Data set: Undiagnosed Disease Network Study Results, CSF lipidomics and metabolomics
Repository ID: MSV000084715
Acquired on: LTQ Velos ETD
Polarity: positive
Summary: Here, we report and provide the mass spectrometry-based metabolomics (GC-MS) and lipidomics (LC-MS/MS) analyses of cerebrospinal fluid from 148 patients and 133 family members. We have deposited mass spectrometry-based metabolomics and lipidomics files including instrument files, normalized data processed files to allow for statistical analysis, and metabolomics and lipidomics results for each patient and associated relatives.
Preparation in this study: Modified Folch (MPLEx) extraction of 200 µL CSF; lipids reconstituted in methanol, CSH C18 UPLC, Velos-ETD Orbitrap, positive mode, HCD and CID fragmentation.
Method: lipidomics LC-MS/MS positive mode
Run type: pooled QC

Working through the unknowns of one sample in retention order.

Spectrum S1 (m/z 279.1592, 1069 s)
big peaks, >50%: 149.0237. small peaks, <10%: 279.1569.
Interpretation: Ion C16H23O4+, likely [M+H]+ of C16H22O4; structure open.
Chance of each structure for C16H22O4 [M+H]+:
34% Dibutyl phthalate, CCCCOC(=O)c1ccccc1C(=O)OCCCC
6% Octyl hydrogen phthalate, CCCCCCCCOC(=O)c1ccccc1C(=O)O
6% Diisobutyl phthalate, CC(C)COC(=O)c1ccccc1C(=O)OCC(C)C
54% not listed
Fragment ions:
149.0237 = C8H5O3+
279.1569 = precursor

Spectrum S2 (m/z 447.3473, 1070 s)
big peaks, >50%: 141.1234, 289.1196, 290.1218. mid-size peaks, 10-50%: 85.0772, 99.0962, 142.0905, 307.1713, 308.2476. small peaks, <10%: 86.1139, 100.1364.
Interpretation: Best ion formula, uncertain: C28H47O4+. This scan alone may not settle the call. Much of the strong signal is not assigned to this ion.

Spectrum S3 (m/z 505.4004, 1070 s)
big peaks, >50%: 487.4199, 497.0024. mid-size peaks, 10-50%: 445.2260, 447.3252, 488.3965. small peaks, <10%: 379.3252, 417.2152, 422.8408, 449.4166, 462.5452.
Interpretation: Best ion formula, uncertain: C30H53N2O4+. This scan alone may not settle the call.

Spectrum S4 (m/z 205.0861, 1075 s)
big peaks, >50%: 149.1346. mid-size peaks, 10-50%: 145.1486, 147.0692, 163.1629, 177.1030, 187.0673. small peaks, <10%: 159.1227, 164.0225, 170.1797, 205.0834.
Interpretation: Best ion formula, uncertain: C12H13O3+. This scan alone may not settle the call. Much of the strong signal is not assigned to this ion.

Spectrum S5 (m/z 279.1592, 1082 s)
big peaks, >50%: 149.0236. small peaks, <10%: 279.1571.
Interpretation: The ion is C16H23O4+. This scan alone may not settle the call.
Chance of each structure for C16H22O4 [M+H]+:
19% Diisobutyl phthalate, CC(C)COC(=O)c1ccccc1C(=O)OCC(C)C
5% Dibutyl phthalate, CCCCOC(=O)c1ccccc1C(=O)OCCCC
5% Octyl hydrogen phthalate, CCCCCCCCOC(=O)c1ccccc1C(=O)O
71% not listed
Fragment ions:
149.0236 = C8H5O3+
279.1571 = precursor

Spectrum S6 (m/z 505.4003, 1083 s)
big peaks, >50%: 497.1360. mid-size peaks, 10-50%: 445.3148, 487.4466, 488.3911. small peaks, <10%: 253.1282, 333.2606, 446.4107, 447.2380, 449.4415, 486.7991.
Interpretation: Best ion formula, uncertain: C30H53N2O4+. This scan alone may not settle the call.

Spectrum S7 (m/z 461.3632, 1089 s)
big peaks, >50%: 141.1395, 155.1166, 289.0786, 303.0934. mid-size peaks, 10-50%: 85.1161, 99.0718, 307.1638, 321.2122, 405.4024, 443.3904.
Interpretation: Best ion formula, uncertain: C29H49O4+. This scan alone may not settle the call. Much of the strong signal is not assigned to this ion.

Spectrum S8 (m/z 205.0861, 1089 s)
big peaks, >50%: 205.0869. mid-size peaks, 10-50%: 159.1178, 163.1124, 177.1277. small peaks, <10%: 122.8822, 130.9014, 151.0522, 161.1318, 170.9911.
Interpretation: Best ion formula, uncertain: C12H13O3+. This scan alone may not settle the call.

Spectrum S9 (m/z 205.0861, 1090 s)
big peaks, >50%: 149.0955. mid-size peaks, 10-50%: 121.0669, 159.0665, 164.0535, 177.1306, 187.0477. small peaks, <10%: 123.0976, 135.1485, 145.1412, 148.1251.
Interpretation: Best ion formula, uncertain: C12H13O3+.

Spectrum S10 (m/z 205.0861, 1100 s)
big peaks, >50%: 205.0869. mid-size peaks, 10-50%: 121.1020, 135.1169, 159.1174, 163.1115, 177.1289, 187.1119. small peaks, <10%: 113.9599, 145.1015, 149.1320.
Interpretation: Best ion formula, uncertain: C12H13O3+. This scan alone may not settle the call.

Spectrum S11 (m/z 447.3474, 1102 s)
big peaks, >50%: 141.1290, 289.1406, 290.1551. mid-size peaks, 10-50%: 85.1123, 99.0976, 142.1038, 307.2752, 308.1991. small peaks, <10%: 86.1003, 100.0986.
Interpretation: Best ion formula, uncertain: C28H47O4+. This scan alone may not settle the call. Much of the strong signal is not assigned to this ion.

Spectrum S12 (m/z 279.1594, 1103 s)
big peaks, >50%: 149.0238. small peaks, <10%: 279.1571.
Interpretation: Ion C16H23O4+, likely [M+H]+ of C16H22O4; structure open. Class: Benzene and substituted derivatives.
Chance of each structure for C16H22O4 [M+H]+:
30% Diisobutyl phthalate, CC(C)COC(=O)c1ccccc1C(=O)OCC(C)C
7% Dibutyl phthalate, CCCCOC(=O)c1ccccc1C(=O)OCCCC
6% Octyl hydrogen phthalate, CCCCCCCCOC(=O)c1ccccc1C(=O)O
57% not listed
Fragment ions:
149.0238 = C8H5O3+
279.1571 = precursor

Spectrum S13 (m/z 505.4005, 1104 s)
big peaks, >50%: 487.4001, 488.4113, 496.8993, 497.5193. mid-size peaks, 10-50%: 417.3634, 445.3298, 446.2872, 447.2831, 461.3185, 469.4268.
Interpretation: Best ion formula, uncertain: C30H53N2O4+. This scan alone may not settle the call.

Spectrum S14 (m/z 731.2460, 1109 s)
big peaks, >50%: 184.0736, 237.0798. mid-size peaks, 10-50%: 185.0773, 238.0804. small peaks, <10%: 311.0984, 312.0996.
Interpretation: Candidate ion formulas, none certain: C38H39N2O13+, score 0.08. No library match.

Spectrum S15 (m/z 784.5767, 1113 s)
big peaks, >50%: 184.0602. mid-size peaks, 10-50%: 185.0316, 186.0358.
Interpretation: Best ion formula, uncertain: C44H81NO8P+. What was isolated is the M+2 isotope of that ion.

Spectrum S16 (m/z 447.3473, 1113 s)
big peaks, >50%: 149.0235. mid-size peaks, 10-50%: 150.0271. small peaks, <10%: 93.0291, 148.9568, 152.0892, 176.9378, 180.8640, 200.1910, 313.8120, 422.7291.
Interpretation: Tentatively Didecyl phthalate, CCCCCCCCCCOC(=O)c1ccccc1C(=O)OCCCCCCCCCC or a related isomer (C28H46O4, [M+H]+).
Chance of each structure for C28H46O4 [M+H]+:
36% Didecyl phthalate, CCCCCCCCCCOC(=O)c1ccccc1C(=O)OCCCCCCCCCC
10% bis(2-propylheptyl) benzene-1,2-dicarboxylate, CCCCCC(CCC)COC(=O)c1ccccc1C(=O)OCC(CCC)CCCCC
54% not listed
Fragment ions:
149.0235 = C8H5O3+

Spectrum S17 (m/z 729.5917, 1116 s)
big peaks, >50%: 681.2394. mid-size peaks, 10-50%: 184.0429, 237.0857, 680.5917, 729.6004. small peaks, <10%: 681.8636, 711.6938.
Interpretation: Best ion formula, uncertain: C41H82N2O6P+. This scan alone may not settle the call.

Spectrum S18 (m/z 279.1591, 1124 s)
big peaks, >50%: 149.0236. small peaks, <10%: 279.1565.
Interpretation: Ion C16H23O4+, likely [M+H]+ of C16H22O4; structure open.
Chance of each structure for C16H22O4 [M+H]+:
30% Dibutyl phthalate, CCCCOC(=O)c1ccccc1C(=O)OCCCC
6% Octyl hydrogen phthalate, CCCCCCCCOC(=O)c1ccccc1C(=O)O
6% Diisobutyl phthalate, CC(C)COC(=O)c1ccccc1C(=O)OCC(C)C
58% not listed
Fragment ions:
149.0236 = C8H5O3+
279.1565 = precursor

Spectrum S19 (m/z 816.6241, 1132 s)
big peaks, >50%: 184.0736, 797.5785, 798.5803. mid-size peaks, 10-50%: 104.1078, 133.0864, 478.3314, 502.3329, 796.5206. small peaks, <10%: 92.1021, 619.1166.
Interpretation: By mass alone: 133.0864 C6H13O3+, 104.1078 C5H14NO+. Formula: undetermined. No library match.

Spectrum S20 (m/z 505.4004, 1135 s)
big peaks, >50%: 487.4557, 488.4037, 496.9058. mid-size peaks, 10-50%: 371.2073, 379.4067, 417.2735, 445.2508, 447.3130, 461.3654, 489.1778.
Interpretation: Best ion formula, uncertain: C30H53N2O4+. This scan alone may not settle the call.

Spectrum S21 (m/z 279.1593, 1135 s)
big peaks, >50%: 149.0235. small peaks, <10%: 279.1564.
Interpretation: Ion C16H23O4+, likely [M+H]+ of C16H22O4; structure open.
Chance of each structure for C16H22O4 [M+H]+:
30% Diisobutyl phthalate, CC(C)COC(=O)c1ccccc1C(=O)OCC(C)C
8% Dibutyl phthalate, CCCCOC(=O)c1ccccc1C(=O)OCCCC
5% MEHP, CCCCC(CC)COC(=O)c1ccccc1C(=O)O
4% 2-Methyl butyl propyl phthalate, CCCOC(=O)c1ccccc1C(=O)OCC(C)CC
53% not listed
Fragment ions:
149.0235 = C8H5O3+
279.1564 = precursor

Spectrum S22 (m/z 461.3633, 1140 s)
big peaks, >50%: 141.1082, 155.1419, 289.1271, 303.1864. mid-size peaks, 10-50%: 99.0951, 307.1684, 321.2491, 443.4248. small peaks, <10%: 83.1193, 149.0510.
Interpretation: The ion is C29H49O4+. This scan alone may not settle the call. Much of the strong signal is not assigned to this ion.

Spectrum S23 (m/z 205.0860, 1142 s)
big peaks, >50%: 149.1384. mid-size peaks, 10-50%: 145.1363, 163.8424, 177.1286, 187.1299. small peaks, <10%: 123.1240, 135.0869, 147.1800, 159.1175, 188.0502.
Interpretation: Best ion formula, uncertain: C12H13O3+. Much of the strong signal is not assigned to this ion.

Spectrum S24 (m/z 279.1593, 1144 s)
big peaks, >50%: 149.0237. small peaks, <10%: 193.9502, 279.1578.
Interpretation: Ion C16H23O4+, likely [M+H]+ of C16H22O4; structure open. This scan alone may not settle the call.
Chance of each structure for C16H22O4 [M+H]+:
31% Dibutyl phthalate, CCCCOC(=O)c1ccccc1C(=O)OCCCC
6% Diisobutyl phthalate, CC(C)COC(=O)c1ccccc1C(=O)OCC(C)C
6% Octyl hydrogen phthalate, CCCCCCCCOC(=O)c1ccccc1C(=O)O
57% not listed
Fragment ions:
149.0237 = C8H5O3+
279.1578 = precursor

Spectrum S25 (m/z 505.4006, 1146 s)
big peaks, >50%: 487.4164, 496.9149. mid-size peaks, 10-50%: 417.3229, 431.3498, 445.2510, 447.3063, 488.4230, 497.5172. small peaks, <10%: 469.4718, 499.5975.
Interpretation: Best ion formula, uncertain: C30H53N2O4+. This scan alone may not settle the call.

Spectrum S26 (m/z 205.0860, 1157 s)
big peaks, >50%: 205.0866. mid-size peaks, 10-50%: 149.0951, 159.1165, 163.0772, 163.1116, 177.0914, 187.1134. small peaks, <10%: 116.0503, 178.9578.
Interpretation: Best ion formula, uncertain: C12H13O3+. This scan alone may not settle the call.

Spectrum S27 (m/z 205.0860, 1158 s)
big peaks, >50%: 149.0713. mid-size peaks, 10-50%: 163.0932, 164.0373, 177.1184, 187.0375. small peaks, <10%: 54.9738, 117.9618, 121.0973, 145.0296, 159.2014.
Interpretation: The ion is C12H13O3+. This scan alone may not settle the call. Much of the strong signal is not assigned to this ion.

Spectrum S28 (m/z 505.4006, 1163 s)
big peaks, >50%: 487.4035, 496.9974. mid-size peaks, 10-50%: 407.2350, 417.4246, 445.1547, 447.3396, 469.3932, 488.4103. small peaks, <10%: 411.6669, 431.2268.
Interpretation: Best ion formula, uncertain: C30H53N2O4+. This scan alone may not settle the call.

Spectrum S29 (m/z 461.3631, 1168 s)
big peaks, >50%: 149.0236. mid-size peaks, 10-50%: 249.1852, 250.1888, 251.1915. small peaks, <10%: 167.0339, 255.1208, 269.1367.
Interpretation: Ion C29H49O4+, likely [M+H]+ of C29H48O4; structure open.
Chance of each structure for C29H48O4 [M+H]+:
30% 1-O-decyl 2-O-undecyl benzene-1,2-dicarboxylate, CCCCCCCCCCCOC(=O)c1ccccc1C(=O)OCCCCCCCCCC
11% 2-henicosoxycarbonylbenzoic acid, CCCCCCCCCCCCCCCCCCCCCOC(=O)c1ccccc1C(=O)O
4% 2-O-heptan-2-yl 1-O-tetradecyl benzene-1,2-dicarboxylate, CCCCCCCCCCCCCCOC(=O)c1ccccc1C(=O)OC(C)CCCCC
3% CCCCCCCCCCCCCOC(=O)c1ccccc1C(=O)OC(C)CCCC(C)C
3% 2-O-hexadecyl 1-O-pentyl benzene-1,2-dicarboxylate, CCCCCCCCCCCCCCCCOC(=O)c1ccccc1C(=O)OCCCCC
49% not listed
Fragment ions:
149.0236 = C8H5O3+
249.1852 = C16H25O2+

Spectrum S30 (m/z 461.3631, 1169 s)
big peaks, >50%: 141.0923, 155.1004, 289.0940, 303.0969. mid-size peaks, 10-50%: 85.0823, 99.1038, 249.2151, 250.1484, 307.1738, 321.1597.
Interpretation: Best ion formula, uncertain: C29H49O4+. This scan alone may not settle the call. Much of the strong signal is not assigned to this ion.

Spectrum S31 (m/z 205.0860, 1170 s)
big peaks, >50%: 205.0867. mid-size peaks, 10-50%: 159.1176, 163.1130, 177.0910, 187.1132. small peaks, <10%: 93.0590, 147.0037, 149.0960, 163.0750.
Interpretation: Best ion formula, uncertain: C12H13O3+. This scan alone may not settle the call.

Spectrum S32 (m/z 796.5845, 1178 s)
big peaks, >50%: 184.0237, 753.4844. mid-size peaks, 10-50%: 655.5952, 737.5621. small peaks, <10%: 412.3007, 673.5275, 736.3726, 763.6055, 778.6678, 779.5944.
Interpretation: Ion C45H83NO8P+, likely [M+H]+ of C45H82NO8P; structure open. Class: Glycerophospholipids.
Fragment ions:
184.0237 = C7H6NO5+

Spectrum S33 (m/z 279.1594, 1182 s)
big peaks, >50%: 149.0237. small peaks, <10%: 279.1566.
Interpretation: Ion C16H23O4+, likely [M+H]+ of C16H22O4; structure open.
Chance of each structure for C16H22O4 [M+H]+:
34% Dibutyl phthalate, CCCCOC(=O)c1ccccc1C(=O)OCCCC
7% Diisobutyl phthalate, CC(C)COC(=O)c1ccccc1C(=O)OCC(C)C
7% Octyl hydrogen phthalate, CCCCCCCCOC(=O)c1ccccc1C(=O)O
52% not listed
Fragment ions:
149.0237 = C8H5O3+
279.1566 = precursor

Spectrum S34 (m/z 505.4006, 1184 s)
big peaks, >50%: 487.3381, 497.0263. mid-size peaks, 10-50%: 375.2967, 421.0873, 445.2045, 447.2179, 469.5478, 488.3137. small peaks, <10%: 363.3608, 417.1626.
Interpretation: Best ion formula, uncertain: C30H53N2O4+. This scan alone may not settle the call.
